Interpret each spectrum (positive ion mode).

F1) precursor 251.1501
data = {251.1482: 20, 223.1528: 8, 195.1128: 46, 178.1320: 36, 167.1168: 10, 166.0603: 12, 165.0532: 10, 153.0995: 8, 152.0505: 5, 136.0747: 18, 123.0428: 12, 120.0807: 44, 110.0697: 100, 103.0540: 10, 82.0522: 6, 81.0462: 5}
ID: Likely formula C12H18N4O2 ([M+H]+, ion C12H19N4O2+). Confidence 0.85. Retention time: 0.4 min.
Possible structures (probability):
Cyclo(histidyl-leucyl), CC(C)CC1NC(=O)C(Cc2cnc[nH]2)NC1=O as [M+H]+: 0.48
Histidinyl-Leucine, CC(C)CC(NC(=O)C(N)Cc1c[nH]cn1)C(=O)O as [M+H-H2O]+: 0.03
not listed: 0.49
Assigned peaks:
251.1482 C12H19N4O2+ (precursor)
195.1128 C10H15N2O2+ (C2H4N2 lost)
167.1168 C9H15N2O+ (C3H4N2O lost)
166.0603 C7H8N3O2+ (C5H11N lost)
136.0747 C8H10NO+
123.0428 C7H7O2+
120.0807 C8H10N+
103.0540 C8H7+

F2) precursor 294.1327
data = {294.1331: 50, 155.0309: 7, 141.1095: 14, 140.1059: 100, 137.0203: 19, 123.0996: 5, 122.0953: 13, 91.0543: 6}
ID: Likely formula C15H19NO5 ([M+H]+, ion C15H20NO5+). Confidence 0.72. Retention time: 0.8 min.
Possible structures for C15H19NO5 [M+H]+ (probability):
CN1C2CC(OC(=O)c3ccc(O)c(O)c3)CC1C(O)C2 (in silico): 0.13
not listed: 0.87
Assigned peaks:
294.1331 C15H20NO5+ (precursor)
140.1059 C8H14NO+
122.0953 C8H12N+
91.0543 C7H7+

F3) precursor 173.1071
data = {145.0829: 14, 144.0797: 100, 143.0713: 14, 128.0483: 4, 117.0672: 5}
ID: Best ion formula, uncertain: C11H13N2+. The call may need more than this one scan. Confidence 0.78. Retention time: 2.4 min.
Assigned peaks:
144.0797 C10H10N+ (CH3N lost)

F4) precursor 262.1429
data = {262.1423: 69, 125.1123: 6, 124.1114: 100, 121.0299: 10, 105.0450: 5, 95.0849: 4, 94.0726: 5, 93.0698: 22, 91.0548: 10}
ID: [M+H]+ of C15H19NO3; a weak lead is Cochlearine, CN1C2CCC1CC(OC(=O)c1cccc(O)c1)C2 or something close to it. Confidence 0.54. Retention time: 2.4 min.
Possible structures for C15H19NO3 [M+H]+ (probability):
Cochlearine, CN1C2CCC1CC(OC(=O)c1cccc(O)c1)C2: 0.39
O-(4-Hydroxybenzoyl)tropine, CN1C2CCC1CC(OC(=O)c1ccc(O)cc1)C2: 0.30
not listed: 0.31
Assigned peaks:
262.1423 C15H20NO3+ (precursor)
124.1114 C8H14N+
95.0849 C7H11+
93.0698 C7H9+
91.0548 C7H7+

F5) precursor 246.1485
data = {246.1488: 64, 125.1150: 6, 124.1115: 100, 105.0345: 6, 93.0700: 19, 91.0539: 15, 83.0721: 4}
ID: [M+H]+ of C15H19NO2; best candidate, uncertain: 3beta-Benzoyloxytropane, CN1C2CCC1CC(OC(=O)c1ccccc1)C2. Confidence 0.65. Retention time: 3.7 min.
Possible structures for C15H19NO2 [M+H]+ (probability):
3beta-Benzoyloxytropane, CN1C2CCC1CC(OC(=O)c1ccccc1)C2: 0.65
not listed: 0.35
Assigned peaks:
246.1488 C15H20NO2+ (precursor)
124.1115 C8H14N+
93.0700 C7H9+
91.0539 C7H7+

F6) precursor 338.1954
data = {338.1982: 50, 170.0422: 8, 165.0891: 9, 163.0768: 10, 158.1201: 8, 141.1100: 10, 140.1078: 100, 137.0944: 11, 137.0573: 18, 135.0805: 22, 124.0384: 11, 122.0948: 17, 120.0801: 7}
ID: The ion is C18H28NO5+. Retention time: 3.8 min.

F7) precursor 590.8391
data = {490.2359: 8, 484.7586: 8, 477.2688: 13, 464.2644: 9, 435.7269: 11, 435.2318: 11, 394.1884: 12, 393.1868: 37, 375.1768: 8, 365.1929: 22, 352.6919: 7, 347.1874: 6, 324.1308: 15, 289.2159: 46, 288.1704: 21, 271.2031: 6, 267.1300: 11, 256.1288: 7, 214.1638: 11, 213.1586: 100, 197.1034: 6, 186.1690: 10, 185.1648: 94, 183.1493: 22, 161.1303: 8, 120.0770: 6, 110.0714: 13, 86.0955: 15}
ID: Low-mass fragments fit 86.0955 C5H12N+. Retention time: 4.1 min.

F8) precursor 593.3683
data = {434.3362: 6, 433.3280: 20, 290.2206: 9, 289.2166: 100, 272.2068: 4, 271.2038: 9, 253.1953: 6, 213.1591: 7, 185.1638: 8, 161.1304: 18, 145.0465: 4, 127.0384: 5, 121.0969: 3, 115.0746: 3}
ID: Best ion formula, uncertain: C33H53O9+. Another ion of the same compound would help confirm this. Retention time: 4.2 min.

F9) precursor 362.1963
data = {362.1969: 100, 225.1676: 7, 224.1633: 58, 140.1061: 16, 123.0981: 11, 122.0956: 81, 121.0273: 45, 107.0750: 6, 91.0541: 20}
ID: Ranked ion formulas (unconfirmed): C20H28NO5+ 0.85. Under C20H28NO5+: peaks explained: 224.1633 C13H22NO2+, 121.0273 C7H5O2+, 91.0541 C7H7+. Retention time: 4.2 min.

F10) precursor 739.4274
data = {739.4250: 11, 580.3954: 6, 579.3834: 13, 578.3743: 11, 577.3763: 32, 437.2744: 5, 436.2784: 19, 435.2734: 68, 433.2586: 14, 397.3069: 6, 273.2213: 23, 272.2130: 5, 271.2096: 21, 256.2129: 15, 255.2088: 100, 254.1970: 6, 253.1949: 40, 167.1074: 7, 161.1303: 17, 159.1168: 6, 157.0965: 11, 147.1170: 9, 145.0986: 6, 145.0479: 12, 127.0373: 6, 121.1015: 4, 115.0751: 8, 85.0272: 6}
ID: Best ion formula, uncertain: C39H63O13+. Likely class: Steroids and steroid derivatives. Confidence 0.89. Retention time: 4.5 min.
Assigned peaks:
739.4250 C39H63O13+ (precursor)
437.2744 C21H41O9+
435.2734 C25H39O6+
433.2586 C25H37O6+
397.3069 C27H41O2+
273.2213 C19H29O+
255.2088 C19H27+
253.1949 C19H25+
159.1168 C12H15+
147.1170 C11H15+
145.0479 C6H9O4+
121.1015 C9H13+
115.0751 C6H11O2+
85.0272 C4H5O2+

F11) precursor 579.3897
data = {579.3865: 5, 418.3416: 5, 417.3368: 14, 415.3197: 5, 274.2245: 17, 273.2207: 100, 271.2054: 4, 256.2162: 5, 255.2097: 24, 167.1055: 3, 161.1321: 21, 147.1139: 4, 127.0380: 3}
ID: [M+H]+ of C33H54O8; probably Timosaponin a1, CC1CCC2(OC1)OC1CC3C4CCC5CC(OC6OC(CO)C(O)C(O)C6O)CCC5(C)C4CCC3(C)C1C2C or a near isomer. Confidence 0.71. Retention time: 4.5 min.
Possible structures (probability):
Timosaponin a1, CC1CCC2(OC1)OC1CC3C4CCC5CC(OC6OC(CO)C(O)C(O)C6O)CCC5(C)C4CCC3(C)C1C2C as [M+H]+: 0.20
Asparagoside B, CC(CCC1(O)OC2CC3C4CCC5CC(O)CCC5(C)C4CCC3(C)C2C1C)COC1OC(CO)C(O)C(O)C1O as [M+H-H2O]+: 0.07
not listed: 0.73
Assigned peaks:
579.3865 C33H55O8+ (precursor)
415.3197 C27H43O3+
273.2207 C19H29O+
271.2054 C19H27O+
255.2097 C19H27+
161.1321 C12H17+

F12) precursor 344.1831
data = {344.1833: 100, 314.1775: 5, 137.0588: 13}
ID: Likely formula C18H27NO4 ([M+Na]+, ion C18H27NNaO4+). Another ion of the same compound would help confirm this. Confidence 0.79. Retention time: 4.6 min.
Assigned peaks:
344.1833 C18H27NNaO4+ (precursor)
137.0588 C8H9O2+

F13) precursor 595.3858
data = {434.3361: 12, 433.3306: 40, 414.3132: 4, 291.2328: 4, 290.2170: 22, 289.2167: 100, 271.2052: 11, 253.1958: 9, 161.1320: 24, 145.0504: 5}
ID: Precursor loses C6H10O5 to 433.3306. Low-mass fragments fit 161.1320 C12H17+. Retention time: 4.7 min.

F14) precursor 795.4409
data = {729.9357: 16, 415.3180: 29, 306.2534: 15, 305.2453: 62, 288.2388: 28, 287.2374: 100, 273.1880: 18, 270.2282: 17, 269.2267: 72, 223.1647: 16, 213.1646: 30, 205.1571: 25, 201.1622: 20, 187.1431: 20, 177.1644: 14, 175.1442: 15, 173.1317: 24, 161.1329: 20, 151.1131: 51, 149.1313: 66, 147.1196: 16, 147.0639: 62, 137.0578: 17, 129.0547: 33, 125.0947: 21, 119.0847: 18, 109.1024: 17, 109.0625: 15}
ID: Low-mass fragments fit 173.1317 C13H17+, 149.1313 C11H17+, 129.0547 C6H9O3+, 119.0847 C9H11+. Retention time: 4.8 min.

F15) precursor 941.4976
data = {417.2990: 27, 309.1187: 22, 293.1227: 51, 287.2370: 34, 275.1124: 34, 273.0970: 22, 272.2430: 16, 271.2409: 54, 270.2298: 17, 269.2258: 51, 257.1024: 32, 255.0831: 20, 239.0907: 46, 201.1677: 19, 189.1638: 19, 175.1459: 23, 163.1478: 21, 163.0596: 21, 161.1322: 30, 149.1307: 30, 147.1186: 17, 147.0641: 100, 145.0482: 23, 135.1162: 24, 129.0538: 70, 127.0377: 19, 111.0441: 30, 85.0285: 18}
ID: Low-mass fragments fit 163.1478 C12H19+, 161.1322 C12H17+, 135.1162 C10H15+, 111.0441 C6H7O2+, 85.0285 C4H5O2+. Retention time: 4.9 min.

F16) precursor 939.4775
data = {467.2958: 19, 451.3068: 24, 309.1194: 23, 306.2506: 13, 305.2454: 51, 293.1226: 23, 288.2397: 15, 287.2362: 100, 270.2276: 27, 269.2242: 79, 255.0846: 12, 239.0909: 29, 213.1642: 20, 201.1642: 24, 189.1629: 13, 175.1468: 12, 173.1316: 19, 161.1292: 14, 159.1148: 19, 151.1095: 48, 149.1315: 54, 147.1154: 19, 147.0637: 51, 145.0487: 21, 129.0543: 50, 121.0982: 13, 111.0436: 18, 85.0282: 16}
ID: Low-mass fragments fit 173.1316 C13H17+, 149.1315 C11H17+, 147.1154 C11H15+, 129.0543 C6H9O3+, 111.0436 C6H7O2+, 85.0282 C4H5O2+. Retention time: 5.3 min.

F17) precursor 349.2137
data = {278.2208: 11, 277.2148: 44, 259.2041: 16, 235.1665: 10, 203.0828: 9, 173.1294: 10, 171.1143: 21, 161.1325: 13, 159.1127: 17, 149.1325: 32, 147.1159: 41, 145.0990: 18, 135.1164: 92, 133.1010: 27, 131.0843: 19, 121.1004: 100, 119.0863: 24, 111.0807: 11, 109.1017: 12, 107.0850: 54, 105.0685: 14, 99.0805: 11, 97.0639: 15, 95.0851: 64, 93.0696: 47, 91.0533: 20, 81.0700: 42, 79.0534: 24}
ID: Low-mass fragments fit 161.1325 C12H17+, 149.1325 C11H17+, 147.1159 C11H15+, 135.1164 C10H15+, 133.1010 C10H13+, 131.0843 C10H11+, 121.1004 C9H13+, 111.0807 C7H11O+, 107.0850 C8H11+, 99.0805 C6H11O+, 95.0851 C7H11+, 93.0696 C7H9+, 91.0533 C7H7+, 81.0700 C6H9+, 79.0534 C6H7+. Retention time: 5.8 min.

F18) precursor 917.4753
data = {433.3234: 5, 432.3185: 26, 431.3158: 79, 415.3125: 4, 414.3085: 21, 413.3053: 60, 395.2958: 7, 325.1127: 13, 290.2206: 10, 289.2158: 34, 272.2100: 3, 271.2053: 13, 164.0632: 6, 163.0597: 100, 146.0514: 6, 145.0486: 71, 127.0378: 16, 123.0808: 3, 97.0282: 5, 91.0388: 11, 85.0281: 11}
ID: Best ion formula, uncertain: C45H73O19+. Confidence 0.57. Retention time: 6.0 min.
Assigned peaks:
431.3158 C27H43O4+
413.3053 C27H41O3+
325.1127 C12H21O10+
289.2158 C19H29O2+
271.2053 C19H27O+
163.0597 C6H11O5+
145.0486 C6H9O4+
127.0378 C6H7O3+
97.0282 C5H5O2+
91.0388 C3H7O3+
85.0281 C4H5O2+

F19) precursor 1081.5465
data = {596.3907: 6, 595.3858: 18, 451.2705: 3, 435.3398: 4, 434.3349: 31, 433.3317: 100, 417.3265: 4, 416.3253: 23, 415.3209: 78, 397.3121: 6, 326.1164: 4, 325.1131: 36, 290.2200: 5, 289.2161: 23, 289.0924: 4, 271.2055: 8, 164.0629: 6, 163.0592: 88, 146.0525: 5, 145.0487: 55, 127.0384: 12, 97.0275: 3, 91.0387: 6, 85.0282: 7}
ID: The ion is C51H85O24+. Confidence 0.99. Retention time: 6.0 min.
Assigned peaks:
415.3209 C27H43O3+
325.1131 C12H21O10+
289.2161 C19H29O2+
271.2055 C19H27O+
163.0592 C6H11O5+
145.0487 C6H9O4+
127.0384 C6H7O3+
91.0387 C3H7O3+
85.0282 C4H5O2+

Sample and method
Source given for the study: food metagenome
Mass spectrometer: maXis
Run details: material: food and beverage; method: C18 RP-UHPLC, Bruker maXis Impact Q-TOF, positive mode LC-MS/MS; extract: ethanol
Study: Global Foodomics dataset 3500
